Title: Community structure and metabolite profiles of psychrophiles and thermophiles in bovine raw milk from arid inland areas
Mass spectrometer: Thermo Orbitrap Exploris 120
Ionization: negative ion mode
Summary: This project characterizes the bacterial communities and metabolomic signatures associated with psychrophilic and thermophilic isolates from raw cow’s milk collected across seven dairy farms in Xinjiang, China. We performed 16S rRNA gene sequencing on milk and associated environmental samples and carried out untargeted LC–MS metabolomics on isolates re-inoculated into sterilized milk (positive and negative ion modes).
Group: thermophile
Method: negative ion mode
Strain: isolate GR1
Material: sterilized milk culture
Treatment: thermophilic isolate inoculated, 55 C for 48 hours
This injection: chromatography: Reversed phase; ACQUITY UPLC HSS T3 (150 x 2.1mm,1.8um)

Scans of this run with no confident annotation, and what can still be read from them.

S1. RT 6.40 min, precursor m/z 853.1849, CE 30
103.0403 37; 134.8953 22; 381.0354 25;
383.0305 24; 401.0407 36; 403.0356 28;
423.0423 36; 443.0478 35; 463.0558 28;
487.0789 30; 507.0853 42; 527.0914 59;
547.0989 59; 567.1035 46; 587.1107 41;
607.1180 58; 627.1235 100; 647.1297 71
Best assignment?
No confident match or formula.

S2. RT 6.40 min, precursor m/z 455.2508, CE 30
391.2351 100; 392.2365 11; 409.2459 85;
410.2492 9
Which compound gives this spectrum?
Mass differences fit CH2O2 to 409.2459, CH2O2 + H2O to 391.2351.

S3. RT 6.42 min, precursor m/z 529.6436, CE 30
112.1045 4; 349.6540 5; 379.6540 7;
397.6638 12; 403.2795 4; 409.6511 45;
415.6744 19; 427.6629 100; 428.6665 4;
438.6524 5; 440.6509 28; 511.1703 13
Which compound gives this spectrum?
Likely inorganic or metal-containing ion.

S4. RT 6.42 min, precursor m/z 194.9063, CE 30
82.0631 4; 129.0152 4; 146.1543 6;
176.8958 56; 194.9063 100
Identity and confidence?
Likely inorganic or metal-containing ion. A better scan would help confirm this.

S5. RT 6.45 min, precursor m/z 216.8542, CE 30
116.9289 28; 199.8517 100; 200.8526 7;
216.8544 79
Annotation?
Likely inorganic or metal-containing ion.

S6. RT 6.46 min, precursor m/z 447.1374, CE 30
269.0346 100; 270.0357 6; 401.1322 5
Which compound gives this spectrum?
Ranked ion formulas (unconfirmed): C16H23N4O11-, score 0.55; C25H20FN2O5-, score 0.11.

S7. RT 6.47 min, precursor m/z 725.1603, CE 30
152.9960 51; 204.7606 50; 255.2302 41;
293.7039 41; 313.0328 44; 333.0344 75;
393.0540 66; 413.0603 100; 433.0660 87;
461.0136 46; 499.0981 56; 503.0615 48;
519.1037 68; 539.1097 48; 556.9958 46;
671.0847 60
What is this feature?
Ion formula probably C31H33O20-. A better scan would help confirm this.

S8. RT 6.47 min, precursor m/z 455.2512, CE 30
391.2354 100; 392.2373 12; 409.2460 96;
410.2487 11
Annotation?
Mass differences fit CH2O2 to 409.2460, CH2O2 + H2O to 391.2354.

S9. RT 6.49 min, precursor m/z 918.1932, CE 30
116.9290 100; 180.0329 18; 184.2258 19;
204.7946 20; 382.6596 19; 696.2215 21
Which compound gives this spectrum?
Ion formula probably C30H47N7O18P3S-. Some main peaks are unassigned, so the spectrum may be mixed.

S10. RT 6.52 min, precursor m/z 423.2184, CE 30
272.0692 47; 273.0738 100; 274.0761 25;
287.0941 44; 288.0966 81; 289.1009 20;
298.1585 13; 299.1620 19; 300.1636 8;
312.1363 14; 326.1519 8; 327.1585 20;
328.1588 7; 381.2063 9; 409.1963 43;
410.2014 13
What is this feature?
Ion formula probably C26H31O5-. Some main peaks are unassigned, so the spectrum may be mixed.

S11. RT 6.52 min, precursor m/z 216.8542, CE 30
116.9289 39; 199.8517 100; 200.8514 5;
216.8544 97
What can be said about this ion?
Likely inorganic or metal-containing ion.

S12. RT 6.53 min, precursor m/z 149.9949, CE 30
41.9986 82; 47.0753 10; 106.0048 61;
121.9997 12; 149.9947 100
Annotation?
Ion C5N3O3-, likely [M-H]- of C5HN3O3; structure open.

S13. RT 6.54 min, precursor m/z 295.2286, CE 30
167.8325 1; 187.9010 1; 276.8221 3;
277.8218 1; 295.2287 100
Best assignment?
Ion formula probably C18H31O3-.

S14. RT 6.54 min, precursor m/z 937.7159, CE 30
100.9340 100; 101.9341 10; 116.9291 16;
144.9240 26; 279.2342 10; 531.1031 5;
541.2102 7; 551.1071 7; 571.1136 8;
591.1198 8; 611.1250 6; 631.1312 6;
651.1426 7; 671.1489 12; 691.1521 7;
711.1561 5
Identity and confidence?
Ion formula probably C58H97O9-. Some main peaks are unassigned, so the spectrum may be mixed. The spectrum may be mixed.

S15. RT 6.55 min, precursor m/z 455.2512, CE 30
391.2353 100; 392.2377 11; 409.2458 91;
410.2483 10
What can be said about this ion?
Mass differences fit CH2O2 to 409.2458, CH2O2 + H2O to 391.2353.

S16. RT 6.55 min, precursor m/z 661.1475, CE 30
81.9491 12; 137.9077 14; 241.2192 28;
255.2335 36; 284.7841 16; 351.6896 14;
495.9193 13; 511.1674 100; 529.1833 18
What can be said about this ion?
Ranked ion formulas (unconfirmed): C27H35O15P2-, score 0.34.

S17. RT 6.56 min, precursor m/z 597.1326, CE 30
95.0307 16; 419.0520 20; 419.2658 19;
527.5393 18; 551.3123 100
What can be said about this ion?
Ion formula probably C34H26ClO8-. Another ion of the same compound would help confirm this. Some main peaks are unassigned, so the spectrum may be mixed.

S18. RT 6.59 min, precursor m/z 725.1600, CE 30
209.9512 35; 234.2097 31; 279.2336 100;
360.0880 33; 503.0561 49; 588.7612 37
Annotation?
Ion formula probably C31H33O20-. A better scan would help confirm this.

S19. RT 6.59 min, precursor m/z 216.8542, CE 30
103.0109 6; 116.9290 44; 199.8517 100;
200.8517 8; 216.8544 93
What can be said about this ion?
Likely inorganic or metal-containing ion.

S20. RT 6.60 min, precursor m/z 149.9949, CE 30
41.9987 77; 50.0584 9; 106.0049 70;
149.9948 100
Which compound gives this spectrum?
Ion formula probably C5N3O3-.

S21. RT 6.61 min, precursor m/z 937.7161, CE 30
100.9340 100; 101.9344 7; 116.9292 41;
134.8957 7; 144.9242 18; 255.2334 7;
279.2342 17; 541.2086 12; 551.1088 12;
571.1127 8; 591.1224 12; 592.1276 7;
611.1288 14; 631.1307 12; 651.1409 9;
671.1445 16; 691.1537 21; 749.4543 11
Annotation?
Ion formula probably C58H97O9-. Some main peaks are unassigned, so the spectrum may be mixed.

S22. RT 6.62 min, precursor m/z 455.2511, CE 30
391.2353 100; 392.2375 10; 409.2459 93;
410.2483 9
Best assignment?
Mass differences fit CH2O2 to 409.2459, CH2O2 + H2O to 391.2353.

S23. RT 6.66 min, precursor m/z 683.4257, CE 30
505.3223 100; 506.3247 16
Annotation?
Ranked ion formulas (unconfirmed): C34H59N4O10-, score 0.09.

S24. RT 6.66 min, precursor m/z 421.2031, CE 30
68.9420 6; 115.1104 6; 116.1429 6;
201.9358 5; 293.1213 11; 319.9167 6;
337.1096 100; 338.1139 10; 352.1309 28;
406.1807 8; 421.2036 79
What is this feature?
Ion formula probably C26H29O5-. Another ion of the same compound would help confirm this.
Fragment ions: m/z 337.1096 C20H17O5-; m/z 352.1309 C21H20O5-•; m/z 421.2036 C26H29O5- (precursor)

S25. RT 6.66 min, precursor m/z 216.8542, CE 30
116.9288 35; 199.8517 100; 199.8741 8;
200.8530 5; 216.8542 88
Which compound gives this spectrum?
Likely inorganic or metal-containing ion.
